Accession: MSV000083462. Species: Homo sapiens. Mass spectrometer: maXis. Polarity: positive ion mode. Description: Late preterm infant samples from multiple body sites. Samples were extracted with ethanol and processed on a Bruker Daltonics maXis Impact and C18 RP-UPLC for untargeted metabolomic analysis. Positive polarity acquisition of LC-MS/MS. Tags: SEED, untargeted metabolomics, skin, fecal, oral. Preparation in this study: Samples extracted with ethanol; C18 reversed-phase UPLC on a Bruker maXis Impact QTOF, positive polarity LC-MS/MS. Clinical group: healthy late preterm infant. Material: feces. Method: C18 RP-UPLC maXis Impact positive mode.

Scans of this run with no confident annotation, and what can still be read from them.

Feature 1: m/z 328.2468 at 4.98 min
83.0856(200) <C6H11+>
85.0283(475) <C4H5O2+>
95.0845(216) <C7H11+>
97.1015(167) <C7H13+>
105.0335(316) <C7H5O+>
107.0861(176) <C8H11+>
123.0798(376) <C8H11O+>
133.0998(188) <C10H13+>
147.1152(196) <C11H15+>
149.0591(999) <C9H9O2+>
193.1209(254)
211.1307(252) <C12H19O3+>
293.2077(260)
328.2512(223) <C18H34NO4+ (precursor)>
Annotation: Best ion formula, uncertain: C18H34NO4+. (p = 0.77)

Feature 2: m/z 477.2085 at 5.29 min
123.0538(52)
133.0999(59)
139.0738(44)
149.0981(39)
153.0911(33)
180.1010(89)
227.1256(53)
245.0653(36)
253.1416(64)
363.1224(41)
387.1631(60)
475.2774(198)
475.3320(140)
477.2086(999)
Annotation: Formula: undetermined. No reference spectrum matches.

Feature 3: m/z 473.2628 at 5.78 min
70.0667(133)
93.0696(99) <C7H9+>
105.0351(180)
116.0699(478) <C5H10NO2+>
119.0857(71) <C9H11+>
120.0802(999) <C8H10N+>
121.0813(111)
133.1005(90) <C10H13+>
147.1187(91)
163.0758(328) <C10H11O2+>
193.1237(200)
455.2541(100) <C26H35N2O5+ (H2O lost)>
471.2723(104)
471.3336(70)
Annotation: Ion C26H37N2O6+, likely [M+H]+ of C26H36N2O6; structure open. A better scan would help confirm this. (p = 0.75)

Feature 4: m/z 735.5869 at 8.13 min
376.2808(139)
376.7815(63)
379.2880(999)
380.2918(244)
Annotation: Ranked ion formulas (unconfirmed): C43H79N2O7+ (90% of fragment height). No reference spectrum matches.
